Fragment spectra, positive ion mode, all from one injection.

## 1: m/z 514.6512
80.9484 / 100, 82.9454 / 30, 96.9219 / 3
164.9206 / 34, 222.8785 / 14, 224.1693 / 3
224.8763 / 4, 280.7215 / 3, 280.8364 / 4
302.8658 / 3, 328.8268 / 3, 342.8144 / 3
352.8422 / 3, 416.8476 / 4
Reads as inorganic or metal-containing ion. Observed at 0.8 min.

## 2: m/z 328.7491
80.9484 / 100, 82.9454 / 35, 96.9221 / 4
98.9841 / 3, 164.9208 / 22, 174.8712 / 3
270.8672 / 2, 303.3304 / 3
Reads as inorganic or metal-containing ion. Observed at 0.8 min.

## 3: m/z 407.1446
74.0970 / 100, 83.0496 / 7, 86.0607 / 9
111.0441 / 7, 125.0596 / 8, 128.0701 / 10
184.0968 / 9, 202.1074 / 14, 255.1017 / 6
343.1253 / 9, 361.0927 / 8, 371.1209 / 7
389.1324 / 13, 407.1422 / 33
Low-mass fragments fit 125.0596 C7H9O2+, 111.0441 C6H7O2+, 86.0607 C4H8NO+, 83.0496 C5H7O+, 74.0970 C4H12N+. Observed at 2.0 min.

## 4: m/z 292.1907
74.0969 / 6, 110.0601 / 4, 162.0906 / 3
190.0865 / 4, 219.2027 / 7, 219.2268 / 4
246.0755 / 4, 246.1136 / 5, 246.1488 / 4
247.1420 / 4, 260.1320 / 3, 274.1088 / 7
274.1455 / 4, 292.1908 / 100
Ion C17H26NO3+, likely [M+H]+ of C17H25NO3; structure open. Observed at 2.4 min.

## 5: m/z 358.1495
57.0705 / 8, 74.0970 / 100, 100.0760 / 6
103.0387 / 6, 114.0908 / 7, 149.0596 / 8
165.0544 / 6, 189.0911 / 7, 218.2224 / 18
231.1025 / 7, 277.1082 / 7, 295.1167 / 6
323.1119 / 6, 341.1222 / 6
Best ion formula, uncertain: C16H24NO8+. Observed at 2.7 min.
Peak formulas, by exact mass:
277.1082: C15H17O5+
231.1025: C14H15O3+
189.0911: C12H13O2+
165.0544: C9H9O3+
149.0596: C9H9O2+
103.0387: C4H7O3+
57.0705: C4H9+

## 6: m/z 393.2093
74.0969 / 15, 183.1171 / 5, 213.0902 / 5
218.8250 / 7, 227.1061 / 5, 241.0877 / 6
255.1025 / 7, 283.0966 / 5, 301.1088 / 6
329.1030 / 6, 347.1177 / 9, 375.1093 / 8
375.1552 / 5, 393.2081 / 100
Low-mass fragments fit 74.0969 C4H12N+. Observed at 2.9 min.

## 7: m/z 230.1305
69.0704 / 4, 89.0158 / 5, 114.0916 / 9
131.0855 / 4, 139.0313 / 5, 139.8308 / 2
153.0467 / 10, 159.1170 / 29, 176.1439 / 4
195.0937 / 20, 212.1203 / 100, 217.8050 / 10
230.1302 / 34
Neutral losses: H2O to 212.1203, H2O + NH3 to 195.0937. Low-mass fragments fit 159.1170 C12H15+, 114.0916 C6H12NO+. Observed at 3.0 min.

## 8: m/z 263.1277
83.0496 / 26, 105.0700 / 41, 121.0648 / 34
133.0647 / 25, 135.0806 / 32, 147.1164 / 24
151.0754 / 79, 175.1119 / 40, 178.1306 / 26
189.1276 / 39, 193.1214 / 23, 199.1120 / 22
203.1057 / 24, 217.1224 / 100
Neutral losses: CH2O2 to 217.1224, CH2O2 + H2O to 199.1120, C2H2O3 to 189.1276. Low-mass fragments fit 135.0806 C9H11O+, 133.0647 C9H9O+, 121.0648 C8H9O+, 105.0700 C8H9+, 83.0496 C5H7O+. Observed at 5.6 min.

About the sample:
Source given for the study: environmental samples
Acquired on: Q Exactive HF
Preparation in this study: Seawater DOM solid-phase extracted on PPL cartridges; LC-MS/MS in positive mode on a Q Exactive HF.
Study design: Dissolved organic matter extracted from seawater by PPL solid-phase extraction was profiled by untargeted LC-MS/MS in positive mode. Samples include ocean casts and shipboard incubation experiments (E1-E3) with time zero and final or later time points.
Setting: ocean cast 12
Extract: PPL solid-phase extraction
Material: seawater dissolved organic matter
Method: LC-MS/MS positive mode, Q Exactive HF
Project: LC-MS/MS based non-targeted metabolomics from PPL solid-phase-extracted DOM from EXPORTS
